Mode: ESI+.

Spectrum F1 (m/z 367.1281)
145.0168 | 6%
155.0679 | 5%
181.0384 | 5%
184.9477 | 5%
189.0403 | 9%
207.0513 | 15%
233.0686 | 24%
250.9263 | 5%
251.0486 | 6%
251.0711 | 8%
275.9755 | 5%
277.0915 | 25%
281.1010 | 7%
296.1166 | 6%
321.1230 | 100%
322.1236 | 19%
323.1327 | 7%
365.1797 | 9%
Best ion formula, uncertain: C20H19N2O5+. A better scan would help confirm this. (p = 0.79). Retention 2.3 min.
Peak formulas, by exact mass: 207.0513 = C10H9NO4+• | 233.0686 = C12H11NO4+• | 251.0711 = C16H11O3+ (loss of C4H8N2O2) | 321.1230 = C19H17N2O3+ (loss of CH2O2)

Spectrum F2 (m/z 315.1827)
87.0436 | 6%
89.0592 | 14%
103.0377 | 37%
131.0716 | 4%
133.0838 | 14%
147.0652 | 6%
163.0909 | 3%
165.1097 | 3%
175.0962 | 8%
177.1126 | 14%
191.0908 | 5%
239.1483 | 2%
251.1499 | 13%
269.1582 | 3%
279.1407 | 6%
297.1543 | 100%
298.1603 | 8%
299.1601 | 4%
Probably not a sample metabolite as such: magnesium adduct ion, MgC15H31O3S+. (p = 0.50). Retention 2.3 min.

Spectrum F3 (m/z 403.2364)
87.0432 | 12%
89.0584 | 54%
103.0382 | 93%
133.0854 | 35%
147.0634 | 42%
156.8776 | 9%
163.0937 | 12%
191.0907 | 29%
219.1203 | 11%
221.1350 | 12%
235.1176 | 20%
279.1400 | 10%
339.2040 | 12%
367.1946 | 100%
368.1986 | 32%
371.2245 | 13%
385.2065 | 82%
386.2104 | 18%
Reads as metal adduct ion. (p = 0.55). Retention 2.6 min.

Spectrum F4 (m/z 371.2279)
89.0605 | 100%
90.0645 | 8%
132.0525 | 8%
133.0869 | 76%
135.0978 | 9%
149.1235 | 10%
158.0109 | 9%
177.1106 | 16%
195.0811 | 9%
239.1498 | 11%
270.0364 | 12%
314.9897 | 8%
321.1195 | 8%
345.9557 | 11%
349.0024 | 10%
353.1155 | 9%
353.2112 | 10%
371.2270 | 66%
Best ion formula, uncertain: C16H35O9+. Retention 2.7 min.

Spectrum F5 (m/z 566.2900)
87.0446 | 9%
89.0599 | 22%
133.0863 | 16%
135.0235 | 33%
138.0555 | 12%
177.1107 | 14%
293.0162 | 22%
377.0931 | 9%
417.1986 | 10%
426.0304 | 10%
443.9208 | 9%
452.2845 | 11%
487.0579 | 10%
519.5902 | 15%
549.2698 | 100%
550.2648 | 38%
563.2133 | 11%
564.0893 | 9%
Fragments with one fitting formula: 138.0555 C7H8NO2+, 133.0863 C6H13O3+, 89.0599 C4H9O2+, 87.0446 C4H7O2+. Commonly read as 133.0863 (polyethylene glycol unit), 89.0599 (polyethylene glycol unit), though other structures fit. No confident formula. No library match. Retention 2.7 min.

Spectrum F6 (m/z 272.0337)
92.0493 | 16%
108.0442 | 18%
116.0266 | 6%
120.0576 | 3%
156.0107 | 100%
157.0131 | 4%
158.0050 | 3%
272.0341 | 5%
[M+H]+ of C9H10N4O2S2; best candidate, uncertain: sulfamethizole, Cc1nnc(NS(=O)(=O)c2ccc(N)cc2)s1. What was isolated is the M+1 isotope of that ion. (p = 0.53). Retention 2.7 min.

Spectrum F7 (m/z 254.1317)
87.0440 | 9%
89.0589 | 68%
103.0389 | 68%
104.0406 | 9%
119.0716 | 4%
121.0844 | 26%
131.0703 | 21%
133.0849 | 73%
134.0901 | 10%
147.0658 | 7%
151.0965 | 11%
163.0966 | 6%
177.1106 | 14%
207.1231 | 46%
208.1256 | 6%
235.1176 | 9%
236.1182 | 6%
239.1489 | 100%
No confident formula. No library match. Retention 2.1 min.

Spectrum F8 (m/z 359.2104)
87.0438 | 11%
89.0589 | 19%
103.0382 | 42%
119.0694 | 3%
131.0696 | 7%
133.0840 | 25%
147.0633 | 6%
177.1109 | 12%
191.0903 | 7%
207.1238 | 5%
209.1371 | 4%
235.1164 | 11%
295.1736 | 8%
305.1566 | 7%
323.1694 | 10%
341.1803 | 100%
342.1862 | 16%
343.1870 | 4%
Probably not a sample metabolite as such: magnesium adduct ion, MgC17H35O4S+. (p = 0.81). Retention 2.5 min.

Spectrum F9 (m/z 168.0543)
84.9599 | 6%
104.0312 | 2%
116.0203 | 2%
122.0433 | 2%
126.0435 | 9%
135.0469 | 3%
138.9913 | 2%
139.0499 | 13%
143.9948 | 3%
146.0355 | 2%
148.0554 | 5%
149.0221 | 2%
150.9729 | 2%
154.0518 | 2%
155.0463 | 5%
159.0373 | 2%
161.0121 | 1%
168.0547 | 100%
Neutral losses: C2H2O to 126.0435. Fragments with one fitting formula: 139.0499 C6H7N2O2+. No confident formula. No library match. Retention 2.3 min.

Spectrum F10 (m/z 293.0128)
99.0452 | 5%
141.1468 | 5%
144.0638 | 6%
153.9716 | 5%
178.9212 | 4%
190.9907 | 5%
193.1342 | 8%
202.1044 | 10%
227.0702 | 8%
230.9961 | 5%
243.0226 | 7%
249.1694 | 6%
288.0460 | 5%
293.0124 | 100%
The ion is C9H10N4NaO2S2+. Another ion of the same compound would help confirm this. Retention 2.7 min.

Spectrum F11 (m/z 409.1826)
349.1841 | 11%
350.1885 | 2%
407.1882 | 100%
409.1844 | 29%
Best ion formula, uncertain: C16H34KO9+. Another ion of the same compound would help confirm this. Some main peaks are unassigned, so the spectrum may be mixed. Retention 2.6 min.

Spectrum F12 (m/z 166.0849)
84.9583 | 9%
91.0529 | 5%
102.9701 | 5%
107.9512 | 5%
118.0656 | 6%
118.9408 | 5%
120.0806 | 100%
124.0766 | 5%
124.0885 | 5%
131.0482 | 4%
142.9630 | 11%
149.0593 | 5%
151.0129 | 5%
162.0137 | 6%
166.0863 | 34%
[M+H]+ of C9H11NO2; best candidate, uncertain: Phenylalanine, NC(Cc1ccccc1)C(=O)O. A better scan would help confirm this. (p = 0.62). Retention 0.9 min.
Chance of each structure for C9H11NO2 [M+H]+: Phenylalanine, NC(Cc1ccccc1)C(=O)O 0.62 | none of these 0.38
Peak formulas, by exact mass: 118.0656 = C8H8N+ (loss of CH4O2) | 120.0806 = C8H10N+ (loss of CH2O2) | 131.0482 = C9H7O+ (loss of H2O + NH3) | 149.0593 = C9H9O2+ (loss of NH3) | 166.0863 = C9H12NO2+ precursor

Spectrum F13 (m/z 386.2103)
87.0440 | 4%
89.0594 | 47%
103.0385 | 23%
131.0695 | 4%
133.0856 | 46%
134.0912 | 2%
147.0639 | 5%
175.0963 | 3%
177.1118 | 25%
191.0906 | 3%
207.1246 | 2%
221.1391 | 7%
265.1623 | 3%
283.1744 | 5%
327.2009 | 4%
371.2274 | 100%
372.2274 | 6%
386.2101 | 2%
Probably not a sample metabolite as such: magnesium adduct ion, MgC13H34N2O9+. (p = 0.74). Retention 2.6 min.

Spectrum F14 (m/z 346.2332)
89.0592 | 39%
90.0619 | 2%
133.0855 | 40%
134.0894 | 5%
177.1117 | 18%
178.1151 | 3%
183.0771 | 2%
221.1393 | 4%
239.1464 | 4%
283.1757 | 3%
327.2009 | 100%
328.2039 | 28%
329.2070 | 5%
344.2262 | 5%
Tentatively heptaethylene glycol, OCCOCCOCCOCCOCCOCCOCCO or a related isomer (C14H30O8, [M+NH4]+). What was isolated is the M+2 isotope of that ion. (p = 0.50). Retention 2.5 min.

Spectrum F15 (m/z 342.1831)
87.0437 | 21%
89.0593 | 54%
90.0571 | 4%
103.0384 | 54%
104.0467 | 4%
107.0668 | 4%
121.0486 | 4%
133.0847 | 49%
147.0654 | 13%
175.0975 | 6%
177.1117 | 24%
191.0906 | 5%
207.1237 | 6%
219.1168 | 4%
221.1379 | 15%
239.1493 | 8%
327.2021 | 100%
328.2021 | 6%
Probably not a sample metabolite as such: magnesium adduct ion, MgC18H28N3S+. (p = 0.64). Retention 2.5 min.

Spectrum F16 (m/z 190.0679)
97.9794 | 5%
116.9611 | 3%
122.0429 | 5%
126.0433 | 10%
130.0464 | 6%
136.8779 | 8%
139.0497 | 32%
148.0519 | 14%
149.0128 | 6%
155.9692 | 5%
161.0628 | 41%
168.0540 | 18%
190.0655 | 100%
Neutral losses: C2H4O2 to 130.0464. No confident formula. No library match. Retention 2.5 min.

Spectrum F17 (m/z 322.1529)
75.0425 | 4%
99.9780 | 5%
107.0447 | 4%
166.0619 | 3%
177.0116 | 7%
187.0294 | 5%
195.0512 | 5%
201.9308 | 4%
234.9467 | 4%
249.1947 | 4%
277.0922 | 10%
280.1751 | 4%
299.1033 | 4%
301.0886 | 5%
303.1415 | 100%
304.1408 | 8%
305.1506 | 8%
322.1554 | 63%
Best ion formula, uncertain: C19H20N3O2+. A better scan would help confirm this. Retention 2.2 min.

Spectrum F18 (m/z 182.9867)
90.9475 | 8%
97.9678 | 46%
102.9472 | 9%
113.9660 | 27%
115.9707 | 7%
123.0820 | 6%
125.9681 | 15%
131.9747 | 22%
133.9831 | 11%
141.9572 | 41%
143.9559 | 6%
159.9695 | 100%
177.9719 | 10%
Reads as inorganic or metal-containing ion. (p = 0.80). Retention 1.7 min.

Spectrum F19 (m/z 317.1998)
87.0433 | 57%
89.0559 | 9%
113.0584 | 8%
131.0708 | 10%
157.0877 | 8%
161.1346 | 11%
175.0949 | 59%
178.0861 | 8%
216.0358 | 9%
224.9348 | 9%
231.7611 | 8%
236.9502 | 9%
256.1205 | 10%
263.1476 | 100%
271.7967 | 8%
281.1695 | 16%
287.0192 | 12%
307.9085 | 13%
Fragments with one fitting formula: 87.0433 C4H7O2+. No confident formula. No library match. Retention 2.2 min.

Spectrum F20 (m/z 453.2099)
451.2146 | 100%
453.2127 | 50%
Best ion formula, uncertain: C24H31F2O6+. A better scan would help confirm this. Some main peaks are unassigned, so the spectrum may be mixed. Retention 2.7 min.

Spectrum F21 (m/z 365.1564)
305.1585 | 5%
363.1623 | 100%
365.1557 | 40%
Best ion formula, uncertain: C14H30KO8+. Another ion of the same compound would help confirm this. Some main peaks are unassigned, so the spectrum may be mixed. Retention 2.5 min.

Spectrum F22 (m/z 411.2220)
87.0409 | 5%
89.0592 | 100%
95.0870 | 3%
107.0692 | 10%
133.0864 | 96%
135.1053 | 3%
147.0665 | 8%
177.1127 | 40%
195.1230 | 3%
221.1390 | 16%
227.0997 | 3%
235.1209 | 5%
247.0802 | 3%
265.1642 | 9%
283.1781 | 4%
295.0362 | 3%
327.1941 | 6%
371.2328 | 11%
Best ion formula, uncertain: C18H35O10+. A better scan would help confirm this. (p = 0.72). Retention 2.7 min.
Peak formulas, by exact mass: 89.0592 = C4H9O2+ | 107.0692 = C4H11O3+ | 133.0864 = C6H13O3+ | 221.1390 = C10H21O5+ (loss of C8H14O5) | 265.1642 = C12H25O6+ (loss of C6H10O4)

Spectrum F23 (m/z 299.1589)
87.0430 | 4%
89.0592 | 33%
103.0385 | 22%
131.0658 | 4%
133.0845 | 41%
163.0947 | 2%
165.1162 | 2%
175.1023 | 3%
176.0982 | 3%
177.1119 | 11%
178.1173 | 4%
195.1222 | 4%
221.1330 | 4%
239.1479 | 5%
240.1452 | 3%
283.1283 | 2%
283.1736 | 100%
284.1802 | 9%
Fragments with one fitting formula: 103.0385 C4H7O3+, 89.0592 C4H9O2+. Commonly read as 89.0592 (polyethylene glycol unit), though other structures fit. No confident formula. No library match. Retention 2.3 min.

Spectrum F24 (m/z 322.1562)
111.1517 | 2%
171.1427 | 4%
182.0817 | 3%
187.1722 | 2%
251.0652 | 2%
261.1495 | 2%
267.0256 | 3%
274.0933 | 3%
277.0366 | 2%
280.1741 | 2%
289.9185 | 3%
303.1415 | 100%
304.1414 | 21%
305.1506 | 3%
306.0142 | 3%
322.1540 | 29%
Best ion formula, uncertain: C19H20N3O2+. A better scan would help confirm this. Retention 2.2 min.

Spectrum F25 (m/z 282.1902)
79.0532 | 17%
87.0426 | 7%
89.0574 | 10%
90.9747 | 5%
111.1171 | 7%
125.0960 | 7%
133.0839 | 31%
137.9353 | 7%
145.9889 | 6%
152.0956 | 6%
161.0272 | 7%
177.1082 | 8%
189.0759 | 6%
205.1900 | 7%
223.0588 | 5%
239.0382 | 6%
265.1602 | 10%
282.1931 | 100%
Fragments with one fitting formula: 111.1171 C8H15+, 79.0532 C6H7+. No confident formula. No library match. Retention 2.6 min.

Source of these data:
Species: Homo sapiens
Instrument: maXis
Study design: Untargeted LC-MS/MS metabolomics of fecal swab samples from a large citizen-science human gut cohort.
Clinical group: unhealthy (not otherwise specified)
Material: feces
Extract: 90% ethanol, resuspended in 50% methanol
Project: AmericanGut3K dataset
